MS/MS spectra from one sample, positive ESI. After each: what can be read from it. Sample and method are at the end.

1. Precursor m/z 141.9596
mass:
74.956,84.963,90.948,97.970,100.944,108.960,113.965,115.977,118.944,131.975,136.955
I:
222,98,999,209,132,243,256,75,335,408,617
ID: Reads as inorganic or metal-containing ion. Eluted at 1.9 min.

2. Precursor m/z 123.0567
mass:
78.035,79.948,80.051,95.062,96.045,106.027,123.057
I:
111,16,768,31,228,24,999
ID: Losses from the precursor: HCN to 96.045, HNCO to 80.051, CH3NO to 78.035. Formula: undetermined. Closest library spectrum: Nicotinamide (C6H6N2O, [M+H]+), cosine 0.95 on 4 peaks; too weak to name it. Eluted at 1.8 min.

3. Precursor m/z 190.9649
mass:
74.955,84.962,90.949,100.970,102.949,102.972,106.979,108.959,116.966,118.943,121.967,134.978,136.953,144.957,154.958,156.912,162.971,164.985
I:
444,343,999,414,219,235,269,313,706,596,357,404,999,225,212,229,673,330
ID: Reads as inorganic or metal-containing ion. This scan alone may not settle the call. Eluted at 1.9 min.

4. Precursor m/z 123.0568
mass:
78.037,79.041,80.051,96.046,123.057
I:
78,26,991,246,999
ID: Losses from the precursor: HCN to 96.046, HNCO to 80.051. Formula: undetermined. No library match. Eluted at 1.8 min.

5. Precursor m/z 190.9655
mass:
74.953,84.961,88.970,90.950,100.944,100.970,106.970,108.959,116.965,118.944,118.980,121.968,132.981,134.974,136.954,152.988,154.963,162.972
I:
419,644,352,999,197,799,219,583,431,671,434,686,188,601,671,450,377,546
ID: Reads as inorganic or metal-containing ion. Eluted at 1.9 min.

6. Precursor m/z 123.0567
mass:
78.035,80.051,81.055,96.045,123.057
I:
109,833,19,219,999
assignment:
C5H4N+ (CH3NO lost),C5H6N+ (HNCO lost),-,C5H6NO+ (HCN lost),C6H7N2O+ precursor
ID: [M+H]+ of C6H6N2O, probably Nicotinamide, NC(=O)c1cccnc1. Likely class: Pyridines and derivatives. This scan alone may not settle the call. Eluted at 1.9 min.
Chance of each structure for C6H6N2O [M+H]+: Nicotinamide, NC(=O)c1cccnc1, p=0.80; not listed, p=0.20

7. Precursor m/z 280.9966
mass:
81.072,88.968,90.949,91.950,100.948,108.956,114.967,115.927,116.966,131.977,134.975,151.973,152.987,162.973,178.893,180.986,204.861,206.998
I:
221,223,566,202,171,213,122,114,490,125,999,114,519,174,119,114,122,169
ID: Best ion formula, uncertain: C8H9O9S+. Some main peaks are unassigned, so the spectrum may be mixed. Eluted at 1.8 min.

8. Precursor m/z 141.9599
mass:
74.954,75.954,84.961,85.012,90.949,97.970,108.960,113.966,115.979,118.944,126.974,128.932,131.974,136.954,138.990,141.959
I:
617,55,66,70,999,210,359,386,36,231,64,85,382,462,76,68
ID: Reads as inorganic or metal-containing ion. Eluted at 1.9 min.

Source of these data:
Acquired on: maXis
Run type: blank
Project: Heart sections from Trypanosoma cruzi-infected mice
